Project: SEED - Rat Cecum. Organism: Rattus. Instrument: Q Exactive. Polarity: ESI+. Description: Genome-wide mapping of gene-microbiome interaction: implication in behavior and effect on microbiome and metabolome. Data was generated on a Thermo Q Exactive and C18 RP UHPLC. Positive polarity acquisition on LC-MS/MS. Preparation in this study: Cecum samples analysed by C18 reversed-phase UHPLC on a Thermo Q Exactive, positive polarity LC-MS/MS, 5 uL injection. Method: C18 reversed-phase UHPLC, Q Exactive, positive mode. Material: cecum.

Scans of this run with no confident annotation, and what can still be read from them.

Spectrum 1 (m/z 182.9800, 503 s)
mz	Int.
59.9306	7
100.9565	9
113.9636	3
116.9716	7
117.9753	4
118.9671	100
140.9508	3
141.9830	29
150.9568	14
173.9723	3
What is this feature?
Likely inorganic or metal-containing ion.

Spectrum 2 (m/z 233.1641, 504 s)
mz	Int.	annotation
115.0454	6
148.1120	12	C10H14N+ loss of C4H7NO
174.1276	14	C12H16N+ loss of C2H5NO
190.1589	9	C13H20N+ loss of HNCO
233.1639	100	precursor
Annotation?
Ion formula probably C14H21N2O+.

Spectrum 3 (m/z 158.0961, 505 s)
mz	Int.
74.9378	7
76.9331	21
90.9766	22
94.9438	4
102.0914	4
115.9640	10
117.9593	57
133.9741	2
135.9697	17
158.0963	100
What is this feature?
Likely inorganic or metal-containing ion.

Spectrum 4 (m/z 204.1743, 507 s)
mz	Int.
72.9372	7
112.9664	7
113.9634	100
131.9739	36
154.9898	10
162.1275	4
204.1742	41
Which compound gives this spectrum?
Ion formula C14H22N+; adduct and structure open. This ion alone may not settle the call. Much of the strong signal is not assigned to this ion.

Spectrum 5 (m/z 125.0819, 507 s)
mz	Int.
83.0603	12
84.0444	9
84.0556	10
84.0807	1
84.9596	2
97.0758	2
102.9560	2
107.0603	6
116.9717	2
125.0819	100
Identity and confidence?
Small ions: 97.0758 C5H9N2+, 84.0807 C5H10N+, 84.0556 C3H6N3+, 84.0444 C4H6NO+, 83.0603 C4H7N2+. Formula: undetermined. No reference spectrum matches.

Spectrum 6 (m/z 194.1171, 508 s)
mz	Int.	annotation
58.0655	19	C3H8N+
70.9419	2
70.9581	2
71.9402	2
71.9519	2
72.9370	2
87.9768	2
107.0491	2
111.9680	20
111.9839	3
112.9664	9
129.9787	7
129.9943	2
130.9660	13
130.9765	3
135.0437	68	C8H7O2+ loss of C3H9N
136.0471	2
136.1115	1
148.9769	21
194.1168	100	precursor
What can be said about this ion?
Likely formula C11H16NO2 ([M]+, ion C11H16NO2+).
Ranked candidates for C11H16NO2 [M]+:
- (4-carboxyphenyl)methyl-trimethylazanium, C[N+](C)(C)Cc1ccc(C(=O)O)cc1 53%
- something else 47%

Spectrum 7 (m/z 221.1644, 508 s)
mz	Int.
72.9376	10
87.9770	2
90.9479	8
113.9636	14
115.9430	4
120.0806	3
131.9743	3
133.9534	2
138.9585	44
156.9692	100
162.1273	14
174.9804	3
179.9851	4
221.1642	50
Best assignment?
Likely inorganic or metal-containing ion.

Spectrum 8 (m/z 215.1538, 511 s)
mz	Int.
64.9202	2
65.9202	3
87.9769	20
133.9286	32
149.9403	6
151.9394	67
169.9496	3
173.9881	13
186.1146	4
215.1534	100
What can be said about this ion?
Likely inorganic or metal-containing ion.

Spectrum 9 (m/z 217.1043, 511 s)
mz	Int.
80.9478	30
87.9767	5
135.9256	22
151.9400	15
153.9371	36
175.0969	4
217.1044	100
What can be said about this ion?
Likely inorganic or metal-containing ion.

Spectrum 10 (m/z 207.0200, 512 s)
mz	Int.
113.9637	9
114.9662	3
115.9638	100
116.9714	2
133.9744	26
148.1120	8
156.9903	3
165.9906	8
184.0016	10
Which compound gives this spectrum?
Likely inorganic or metal-containing ion. This scan alone may not settle the call.

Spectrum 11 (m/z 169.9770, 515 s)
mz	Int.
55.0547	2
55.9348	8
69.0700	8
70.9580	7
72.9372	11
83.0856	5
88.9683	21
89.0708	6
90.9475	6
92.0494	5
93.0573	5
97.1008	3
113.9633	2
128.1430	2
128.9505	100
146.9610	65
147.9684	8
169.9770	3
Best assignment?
Likely inorganic or metal-containing ion.

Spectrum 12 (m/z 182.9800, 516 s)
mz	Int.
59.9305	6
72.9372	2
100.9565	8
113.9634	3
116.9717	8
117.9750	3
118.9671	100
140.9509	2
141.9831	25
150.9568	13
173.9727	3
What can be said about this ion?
Likely inorganic or metal-containing ion.

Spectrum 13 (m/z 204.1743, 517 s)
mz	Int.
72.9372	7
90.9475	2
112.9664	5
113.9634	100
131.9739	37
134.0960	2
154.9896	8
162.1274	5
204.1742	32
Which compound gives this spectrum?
Ion formula probably C14H22N+. This spectrum alone may not be enough to confirm it. Much of the strong signal is not assigned to this ion.

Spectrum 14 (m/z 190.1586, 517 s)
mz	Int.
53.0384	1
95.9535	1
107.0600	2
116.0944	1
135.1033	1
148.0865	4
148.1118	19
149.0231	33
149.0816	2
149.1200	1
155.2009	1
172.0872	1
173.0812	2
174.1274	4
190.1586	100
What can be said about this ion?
Ion formula C13H20N+; adduct and structure open.

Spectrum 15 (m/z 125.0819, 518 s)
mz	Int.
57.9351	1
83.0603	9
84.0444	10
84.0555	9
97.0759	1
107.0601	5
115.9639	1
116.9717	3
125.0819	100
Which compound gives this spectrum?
Ion formula probably C5H9N4+.

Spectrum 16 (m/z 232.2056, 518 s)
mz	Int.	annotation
148.1117	5	C10H14N+ loss of C6H12
174.1277	17	C12H16N+ loss of C4H10
190.1597	5	C13H20N+ loss of C3H6
214.1298	5
232.2056	100	precursor
Best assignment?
Likely formula C16H25N ([M+H]+, ion C16H26N+).
Ranked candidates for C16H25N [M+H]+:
- N,4-dimethyl-2-(3-methylbut-1-en-2-yl)-N-propan-2-ylaniline, C=C(c1cc(C)ccc1N(C)C(C)C)C(C)C 7%
- CC=CC=C1N(CCC)C=C(C=CC)C1(C)C 3%
- something else 90%

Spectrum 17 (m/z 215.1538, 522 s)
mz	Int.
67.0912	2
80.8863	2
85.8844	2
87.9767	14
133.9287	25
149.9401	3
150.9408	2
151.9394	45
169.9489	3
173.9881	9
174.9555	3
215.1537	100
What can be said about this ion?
Likely inorganic or metal-containing ion.

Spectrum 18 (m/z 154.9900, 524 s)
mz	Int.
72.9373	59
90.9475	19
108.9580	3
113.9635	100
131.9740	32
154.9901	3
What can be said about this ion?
Likely inorganic or metal-containing ion.

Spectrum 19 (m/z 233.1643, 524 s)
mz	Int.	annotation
54.9286	3
87.1202	4
148.0847	5
148.1117	19	C10H14N+ loss of C4H7NO
162.1271	8	C11H16N+ loss of C3H5NO
174.1277	18	C12H16N+ loss of C2H5NO
190.1594	14	C13H20N+ loss of HNCO
200.1503	4
233.1643	100	precursor
Best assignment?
Likely formula C14H20N2O ([M+H]+, ion C14H21N2O+).

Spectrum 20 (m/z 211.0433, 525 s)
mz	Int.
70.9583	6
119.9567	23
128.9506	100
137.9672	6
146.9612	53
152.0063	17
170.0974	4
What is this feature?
Likely inorganic or metal-containing ion.

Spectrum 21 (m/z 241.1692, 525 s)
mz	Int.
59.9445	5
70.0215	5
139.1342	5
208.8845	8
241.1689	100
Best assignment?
Ion formula probably C16H21N2+. This scan alone may not settle the call.

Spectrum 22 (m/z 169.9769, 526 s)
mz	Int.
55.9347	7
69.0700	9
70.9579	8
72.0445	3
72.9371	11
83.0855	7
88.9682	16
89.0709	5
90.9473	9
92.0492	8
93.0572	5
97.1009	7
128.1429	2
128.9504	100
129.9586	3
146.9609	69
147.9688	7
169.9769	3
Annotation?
Likely inorganic or metal-containing ion.
